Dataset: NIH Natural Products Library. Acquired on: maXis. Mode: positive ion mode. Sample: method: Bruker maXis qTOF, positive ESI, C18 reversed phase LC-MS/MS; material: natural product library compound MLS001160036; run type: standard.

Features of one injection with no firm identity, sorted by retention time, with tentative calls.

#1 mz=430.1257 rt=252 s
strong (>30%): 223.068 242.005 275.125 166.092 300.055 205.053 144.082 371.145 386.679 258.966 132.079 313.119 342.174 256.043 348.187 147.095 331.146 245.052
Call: Formula candidates: C21H24N3O3S2+ (score 0.10, explains 85%). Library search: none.

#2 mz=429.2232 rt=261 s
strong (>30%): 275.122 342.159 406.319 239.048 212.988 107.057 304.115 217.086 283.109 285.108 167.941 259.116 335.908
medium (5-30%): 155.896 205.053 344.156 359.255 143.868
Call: Ion formula probably C24H31N2O5+. What was isolated is the M+2 isotope of that ion.

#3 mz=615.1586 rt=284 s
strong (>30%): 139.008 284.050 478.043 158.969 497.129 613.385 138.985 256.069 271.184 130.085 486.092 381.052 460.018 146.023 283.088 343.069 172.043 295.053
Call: No confident formula. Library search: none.

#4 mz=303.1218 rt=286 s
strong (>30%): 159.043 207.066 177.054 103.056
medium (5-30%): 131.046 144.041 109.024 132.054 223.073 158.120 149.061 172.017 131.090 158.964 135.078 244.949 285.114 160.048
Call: Composition C17H19O5+; not identified further. Class: Isocoumarans. Estimated probability 1.00.
Fragment ions: 285.114 = C17H17O4+; 223.073 = C15H11O2+; 207.066 = C11H11O4+; 177.054 = C10H9O3+; 159.043 = C10H7O2+; 149.061 = C9H9O2+; 103.056 = C8H7+
Ranked candidates for C17H20O6 [M+H-H2O]+: 30% mycophenolic acid, COc1c(C)c2c(c(O)c1CC=C(C)CCC(=O)O)C(=O)OC2; 8% COc1c(CC=C(C)CCC(=O)O)c(O)c(C)c2c1C(=O)OC2; 3% COc1c(C)c2c(c(O)c1CC=CCCCC(=O)O)C(=O)OC2; 59% other

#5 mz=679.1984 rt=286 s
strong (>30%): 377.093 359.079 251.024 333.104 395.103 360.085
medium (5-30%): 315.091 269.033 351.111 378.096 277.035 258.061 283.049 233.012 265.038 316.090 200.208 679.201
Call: Formula candidates: C30H35N2O16+ (score 0.11, explains 93%). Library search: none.

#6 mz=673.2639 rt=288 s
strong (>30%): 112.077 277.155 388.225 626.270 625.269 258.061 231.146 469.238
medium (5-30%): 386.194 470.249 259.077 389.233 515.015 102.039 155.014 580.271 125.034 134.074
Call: Neutral losses: CH4S to 625.269. Formula candidates: C26H45N2O18+ (score 0.13, explains 88%). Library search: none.

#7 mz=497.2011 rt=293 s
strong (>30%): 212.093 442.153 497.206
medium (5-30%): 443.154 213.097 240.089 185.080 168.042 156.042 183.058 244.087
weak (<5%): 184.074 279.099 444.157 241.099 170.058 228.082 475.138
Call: C28H30N2NaO5+; most likely C28H30N2O5 as [M+Na]+. No structure assigned. This ion alone may not settle the call. Estimated probability 0.70.
Fragment ions: 497.206 = precursor; 240.089 = C11H14NO5+; 212.093 = C10H14NO4+; 184.074 = C10H11NNaO+; 183.058 = C11H7N2O+; 168.042 = C9H7NNaO+; 156.042 = C8H7NNaO+

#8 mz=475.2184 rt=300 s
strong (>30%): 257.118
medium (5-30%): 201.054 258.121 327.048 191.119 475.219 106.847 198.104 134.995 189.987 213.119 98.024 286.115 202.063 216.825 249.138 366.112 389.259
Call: [M+H]+ of C28H30N2O5; a weak lead is C=C(C)COc1ccc2c(C)c(CC(=O)N3CC4CC(C3)c3cccc(=O)n3C4)c(=O)oc2c1C or something close to it. Estimated probability 0.58.
Fragment ions: 475.219 = precursor; 257.118 = C16H17O3+; 249.138 = C17H17N2+; 201.054 = C12H9O3+; 191.119 = C11H15N2O+; 98.024 = C4H4NO2+
Ranked candidates for C28H30N2O5 [M+H]+: 7% C=C(C)COc1ccc2c(C)c(CC(=O)N3CC4CC(C3)c3cccc(=O)n3C4)c(=O)oc2c1C; 6% C=C(C)COc1cc(C)cc2oc(=O)c(CC(=O)N3CC4CC(C3)c3cccc(=O)n3C4)c(C)c12; 87% other
